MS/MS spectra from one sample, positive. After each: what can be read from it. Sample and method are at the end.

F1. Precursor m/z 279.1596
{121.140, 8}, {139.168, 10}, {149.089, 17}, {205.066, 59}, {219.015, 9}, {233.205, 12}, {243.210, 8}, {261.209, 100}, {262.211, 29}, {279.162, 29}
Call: The ion is C16H23O4+. This scan alone may not settle the call. Some main peaks are unassigned, so the spectrum may be mixed. RT = 961 s

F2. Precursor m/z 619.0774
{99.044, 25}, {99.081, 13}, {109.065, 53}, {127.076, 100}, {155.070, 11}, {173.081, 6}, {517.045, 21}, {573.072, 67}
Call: Candidate ion formulas, none certain: C23H23O20+ (score 0.79, explains 98%); C18H23N2O22+ (score 0.11, explains 100%). Top candidate: [M+H]+ of C23H22O20. If C23H23O20+: assigned ions: 573.072 C22H21O18+, 517.045 C19H17O17+, 173.081 C8H13O4+, 155.070 C8H11O3+, 127.076 C7H11O2+, 109.065 C7H9O+, 99.081 C6H11O+, 99.044 C5H7O2+. Precursor loses CH2O2 to 573.072. RT = 1015 s

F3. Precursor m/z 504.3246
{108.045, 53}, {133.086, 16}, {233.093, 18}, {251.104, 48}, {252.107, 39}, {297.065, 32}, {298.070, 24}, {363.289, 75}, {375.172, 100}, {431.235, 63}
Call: Best ion formula, uncertain: C29H47NO4P+. This scan alone may not settle the call. (p = 0.73). RT = 965 s.
Peak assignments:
431.235 C25H36O4P+ loss of C4H11N
375.172 C21H28O4P+
233.093 C10H18O4P+

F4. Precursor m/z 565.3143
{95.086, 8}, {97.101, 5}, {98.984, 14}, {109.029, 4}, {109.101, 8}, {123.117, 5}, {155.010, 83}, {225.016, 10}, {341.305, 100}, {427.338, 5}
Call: Best ion formula, uncertain: C27H50O10P+. Likely class: Glycerophospholipids. (p = 0.89). RT = 1061 s.
Peak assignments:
341.305 C21H41O3+
225.016 C6H10O7P+
155.010 C3H8O5P+
123.117 C9H15+
109.101 C8H13+
109.029 C6H5O2+
98.984 H4O4P+
97.101 C7H13+
95.086 C7H11+

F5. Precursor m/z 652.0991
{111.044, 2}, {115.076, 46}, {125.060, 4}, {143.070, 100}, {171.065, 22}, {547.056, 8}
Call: Candidate ion formulas, none certain: C23H26NO21+ (score 0.65, explains 77%). If C23H26NO21+: fragments: 547.056 C20H19O18+, 171.065 C8H11O4+, 143.070 C7H11O3+, 125.060 C7H9O2+, 115.076 C6H11O2+. RT = 1037 s

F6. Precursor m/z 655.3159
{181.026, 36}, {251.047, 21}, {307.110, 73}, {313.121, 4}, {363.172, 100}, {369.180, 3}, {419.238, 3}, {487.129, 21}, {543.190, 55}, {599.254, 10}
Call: Candidate ion formulas, none certain: C40H44N2NaO5+ (score 0.55, explains 87%). Top candidate: [M+Na]+ of C40H44N2O5. If C40H44N2NaO5+: peaks explained: 599.254 C36H36N2NaO5+, 543.190 C32H28N2NaO5+, 487.129 C28H20N2NaO5+, 181.026 C10H6NaO2+. Precursor loses C4H8 to 599.254. RT = 1033 s

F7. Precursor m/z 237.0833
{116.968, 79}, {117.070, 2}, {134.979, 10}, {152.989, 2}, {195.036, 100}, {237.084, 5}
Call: Likely calcium adduct ion: CaC8H21O3S+. (p = 0.93). RT = 1007 s

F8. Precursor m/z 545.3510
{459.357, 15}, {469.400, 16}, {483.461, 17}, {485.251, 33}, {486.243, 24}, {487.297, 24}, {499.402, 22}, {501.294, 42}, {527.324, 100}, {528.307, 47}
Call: Best ion formula, uncertain: C31H50N2O4P+. Another ion of the same compound would help confirm this. RT = 994 s

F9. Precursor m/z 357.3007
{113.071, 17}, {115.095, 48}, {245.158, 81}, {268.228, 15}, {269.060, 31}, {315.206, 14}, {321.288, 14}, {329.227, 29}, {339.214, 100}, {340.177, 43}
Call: Best ion formula, uncertain: C21H41O4+. This scan alone may not settle the call. Some main peaks are unassigned, so the spectrum may be mixed. RT = 1111 s

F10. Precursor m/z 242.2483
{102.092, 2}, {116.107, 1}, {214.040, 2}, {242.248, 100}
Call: The ion is C15H32NO+. (p = 0.91). RT = 1088 s.
Candidates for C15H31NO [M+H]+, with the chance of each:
N-tridecylacetamide, CCCCCCCCCCCCCNC(C)=O 7%
N-(8-methylnonyl)pentanamide, CCCCC(=O)NCCCCCCCC(C)C 4%
N-(propan-2-yl)dodecanamide, CCCCCCCCCCCC(=O)NC(C)C 4%
N-decylpentanamide, CCCCCCCCCCNC(=O)CCCC 3%
none of these 82%
Peak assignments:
242.248 C15H32NO+ precursor
116.107 C6H14NO+
102.092 C5H12NO+

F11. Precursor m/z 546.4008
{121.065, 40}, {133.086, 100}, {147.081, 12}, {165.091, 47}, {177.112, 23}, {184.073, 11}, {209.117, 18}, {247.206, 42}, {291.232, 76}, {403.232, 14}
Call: [M+NH4]+ of C29H52O8; a weak lead is CCCCCCCCCc1ccc(OCCOCCOCCOCCOCCOCCOCCO)cc1 or something close to it. (p = 0.51). RT = 926 s.
Candidates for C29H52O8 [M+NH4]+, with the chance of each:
CCCCCCCCCc1ccc(OCCOCCOCCOCCOCCOCCOCCO)cc1 18%
CCCCCCC(C)(C)c1ccc(OCCOCCOCCOCCOCCOCCOCCO)cc1 17%
none of these 65%
Peak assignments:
403.232 C20H35O8+
291.232 C19H31O2+
247.206 C17H27O+
209.117 C12H17O3+
184.073 C9H12O4+•
165.091 C10H13O2+
147.081 C10H11O+
121.065 C8H9O+

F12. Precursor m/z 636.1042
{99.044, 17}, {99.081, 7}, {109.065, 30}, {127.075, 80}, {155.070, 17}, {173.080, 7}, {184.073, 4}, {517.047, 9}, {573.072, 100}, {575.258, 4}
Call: By mass alone: 109.065 C7H9O+, 99.081 C6H11O+, 99.044 C5H7O2+. RT = 1029 s

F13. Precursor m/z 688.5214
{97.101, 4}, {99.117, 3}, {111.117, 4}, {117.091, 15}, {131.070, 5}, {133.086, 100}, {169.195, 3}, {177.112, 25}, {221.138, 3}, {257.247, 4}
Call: [M+NH4]+ of C34H70O12; a weak lead is CCCCCCCCCCCCOCCOCCOCCOCCOCCOCCOCCOCCOCCOCCOCCO or something close to it. Likely class: Organooxygen compounds. (p = 0.69). RT = 963 s.
Candidates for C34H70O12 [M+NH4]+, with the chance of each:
CCCCCCCCCCCCOCCOCCOCCOCCOCCOCCOCCOCCOCCOCCOCCO 69%
none of these 31%
Peak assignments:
177.112 C8H17O4+
133.086 C6H13O3+
131.070 C6H11O3+
117.091 C6H13O2+
111.117 C8H15+
97.101 C7H13+

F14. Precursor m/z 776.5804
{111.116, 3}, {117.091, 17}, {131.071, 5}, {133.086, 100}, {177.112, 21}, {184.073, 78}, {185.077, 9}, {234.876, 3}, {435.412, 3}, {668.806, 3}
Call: Best ion formula, uncertain: C42H83NO9P+. This scan alone may not settle the call. (p = 0.70). RT = 935 s.
Peak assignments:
184.073 C5H15NO4P+
131.071 C6H11O3+
117.091 C6H13O2+

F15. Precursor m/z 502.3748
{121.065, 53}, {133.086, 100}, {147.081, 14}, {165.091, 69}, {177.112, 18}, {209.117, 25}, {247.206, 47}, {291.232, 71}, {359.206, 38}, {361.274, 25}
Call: [M+NH4]+ of C27H48O7; a weak lead is CCCCCCCCCc1ccc(OCCOCCOCCOCCOCCOCCO)cc1 or something close to it. Likely class: Benzene and substituted derivatives. (p = 0.51). RT = 925 s.
Candidates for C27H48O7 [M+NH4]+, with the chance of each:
CCCCCCCCCc1ccc(OCCOCCOCCOCCOCCOCCO)cc1 27%
CCCCCCC(C)(C)c1ccc(OCCOCCOCCOCCOCCOCCO)cc1 27%
CCC(C)CCC(CC)c1ccc(OCCOCCOCCOCCOCCOCCO)cc1 4%
none of these 42%
Peak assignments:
359.206 C18H31O7+
247.206 C17H27O+
209.117 C12H17O3+
165.091 C10H13O2+
147.081 C10H11O+
121.065 C8H9O+

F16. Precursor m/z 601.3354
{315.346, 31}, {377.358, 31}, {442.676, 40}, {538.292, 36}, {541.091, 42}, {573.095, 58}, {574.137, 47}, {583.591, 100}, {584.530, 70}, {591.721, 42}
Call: The ion is C27H54O12P+. Another ion of the same compound would help confirm this. RT = 1061 s

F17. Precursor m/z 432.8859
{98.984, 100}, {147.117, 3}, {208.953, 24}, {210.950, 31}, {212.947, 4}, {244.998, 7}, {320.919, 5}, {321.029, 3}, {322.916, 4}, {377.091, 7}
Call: Reads as inorganic or metal-containing ion. (p = 0.80). RT = 1010 s

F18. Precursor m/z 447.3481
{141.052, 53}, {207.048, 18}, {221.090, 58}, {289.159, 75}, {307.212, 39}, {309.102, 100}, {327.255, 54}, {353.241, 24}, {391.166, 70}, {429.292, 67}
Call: Best ion formula, uncertain: C28H47O4+. This scan alone may not settle the call. Some main peaks are unassigned, so the spectrum may be mixed. RT = 978 s

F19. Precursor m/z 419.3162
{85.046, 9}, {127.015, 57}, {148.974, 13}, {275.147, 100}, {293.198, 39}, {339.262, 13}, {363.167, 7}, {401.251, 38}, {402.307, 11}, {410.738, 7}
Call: Best ion formula, uncertain: C26H43O4+. This scan alone may not settle the call. Some main peaks are unassigned, so the spectrum may be mixed. RT = 1012 s

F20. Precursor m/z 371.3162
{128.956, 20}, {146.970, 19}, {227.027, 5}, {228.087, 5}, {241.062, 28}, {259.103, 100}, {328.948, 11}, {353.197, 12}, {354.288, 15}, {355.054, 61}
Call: The ion is C22H43O4+. This scan alone may not settle the call. Some main peaks are unassigned, so the spectrum may be mixed. RT = 971 s

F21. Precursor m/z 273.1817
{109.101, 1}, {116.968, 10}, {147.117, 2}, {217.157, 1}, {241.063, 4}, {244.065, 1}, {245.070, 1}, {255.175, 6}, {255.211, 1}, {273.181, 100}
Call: By mass alone: 147.117 C11H15+, 109.101 C8H13+. RT = 1080 s

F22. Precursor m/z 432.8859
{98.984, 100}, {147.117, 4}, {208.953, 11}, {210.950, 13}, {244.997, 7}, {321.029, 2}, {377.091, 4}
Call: Reads as inorganic or metal-containing ion. (p = 0.80). RT = 943 s

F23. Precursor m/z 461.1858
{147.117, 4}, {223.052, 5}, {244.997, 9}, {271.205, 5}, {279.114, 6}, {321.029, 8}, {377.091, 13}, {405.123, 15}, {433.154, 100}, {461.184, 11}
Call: Best ion formula, uncertain: C21H35O7P2+. Another ion of the same compound would help confirm this. (p = 0.75). RT = 997 s.
Peak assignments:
461.184 C21H35O7P2+ precursor
433.154 C19H31O7P2+ loss of C2H4
405.123 C17H27O7P2+ loss of C4H8
377.091 C15H23O7P2+ loss of C6H12
321.029 C11H15O7P2+
279.114 C15H20O3P+
271.205 C19H27O+
244.997 C5H11O7P2+
223.052 C11H12O3P+
147.117 C11H15+

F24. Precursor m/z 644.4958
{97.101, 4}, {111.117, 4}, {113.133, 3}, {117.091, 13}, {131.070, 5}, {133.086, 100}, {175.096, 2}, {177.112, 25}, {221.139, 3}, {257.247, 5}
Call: [M+NH4]+ of C32H66O11; a weak lead is CCCCCCCCCCCCOCCOCCOCCOCCOCCOCCOCCOCCOCCOCCO or something close to it. Likely class: Organooxygen compounds. (p = 0.70). RT = 974 s.
Candidates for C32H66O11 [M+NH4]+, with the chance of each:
CCCCCCCCCCCCOCCOCCOCCOCCOCCOCCOCCOCCOCCOCCO 70%
none of these 30%
Peak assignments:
257.247 C16H33O2+
177.112 C8H17O4+
133.086 C6H13O3+
131.070 C6H11O3+
117.091 C6H13O2+
111.117 C8H15+
97.101 C7H13+

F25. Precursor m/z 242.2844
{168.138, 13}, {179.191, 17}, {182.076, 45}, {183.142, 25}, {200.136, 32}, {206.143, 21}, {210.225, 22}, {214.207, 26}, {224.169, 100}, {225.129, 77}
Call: Best ion formula, uncertain: C16H36N+. RT = 1005 s

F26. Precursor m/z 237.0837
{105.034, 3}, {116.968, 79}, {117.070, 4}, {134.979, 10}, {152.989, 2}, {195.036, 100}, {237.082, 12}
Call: Likely calcium adduct ion: CaC8H21O3S+. (p = 0.93). RT = 942 s

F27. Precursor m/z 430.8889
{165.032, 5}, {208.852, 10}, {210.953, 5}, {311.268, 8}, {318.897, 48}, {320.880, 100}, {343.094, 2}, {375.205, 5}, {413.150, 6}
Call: Reads as inorganic or metal-containing ion. This scan alone may not settle the call. (p = 0.78). RT = 958 s

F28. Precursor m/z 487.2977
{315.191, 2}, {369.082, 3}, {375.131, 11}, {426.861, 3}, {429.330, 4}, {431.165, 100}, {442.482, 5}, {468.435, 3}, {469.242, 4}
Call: The ion is C29H44O4P+. This scan alone may not settle the call. Some main peaks are unassigned, so the spectrum may be mixed. RT = 1013 s

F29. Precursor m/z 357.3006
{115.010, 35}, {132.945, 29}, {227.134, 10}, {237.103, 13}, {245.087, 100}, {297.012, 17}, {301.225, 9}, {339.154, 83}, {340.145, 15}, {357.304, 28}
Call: The ion is C21H41O4+. This scan alone may not settle the call. Some main peaks are unassigned, so the spectrum may be mixed. RT = 985 s

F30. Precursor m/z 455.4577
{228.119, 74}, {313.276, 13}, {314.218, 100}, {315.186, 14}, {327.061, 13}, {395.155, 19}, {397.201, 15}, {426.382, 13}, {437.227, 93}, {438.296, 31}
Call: Best ion formula, uncertain: C28H59N2O2+. This scan alone may not settle the call. Some main peaks are unassigned, so the spectrum may be mixed. RT = 1020 s

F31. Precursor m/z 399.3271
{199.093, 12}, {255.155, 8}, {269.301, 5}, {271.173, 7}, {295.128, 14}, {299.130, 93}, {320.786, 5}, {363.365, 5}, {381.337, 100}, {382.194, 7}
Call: The ion is C27H43O2+. This scan alone may not settle the call. Some main peaks are unassigned, so the spectrum may be mixed. RT = 1113 s

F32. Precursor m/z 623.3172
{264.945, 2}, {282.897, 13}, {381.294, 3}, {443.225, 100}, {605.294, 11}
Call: Tentatively the lipid LPI 18:0 (C27H53O12P, [M+Na]+). This scan alone may not settle the call. (p = 0.69). RT = 1059 s.
Peak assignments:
443.225 C20H36NaO9+

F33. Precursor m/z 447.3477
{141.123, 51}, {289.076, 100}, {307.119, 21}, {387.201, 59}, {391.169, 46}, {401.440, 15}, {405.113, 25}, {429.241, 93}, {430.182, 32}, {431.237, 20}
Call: Best ion formula, uncertain: C28H47O4+. Some main peaks are unassigned, so the spectrum may be mixed. RT = 1072 s

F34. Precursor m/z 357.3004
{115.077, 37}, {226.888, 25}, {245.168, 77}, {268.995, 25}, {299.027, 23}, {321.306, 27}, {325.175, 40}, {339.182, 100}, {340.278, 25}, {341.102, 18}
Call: Best ion formula, uncertain: C21H41O4+. This scan alone may not settle the call. Some main peaks are unassigned, so the spectrum may be mixed. RT = 1049 s

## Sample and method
Species: Homo sapiens
MS platform: LTQ Orbitrap Velos
Sample: extract: MPLEx chloroform/methanol, organic phase (lipids); time: 24 h; strain: Calu-3; material: cultured lung cells, lipid extract; treatment: mock infection; method: lipidomics LC-MS/MS, positive mode, C18 column, LTQ Orbitrap Velos
Study: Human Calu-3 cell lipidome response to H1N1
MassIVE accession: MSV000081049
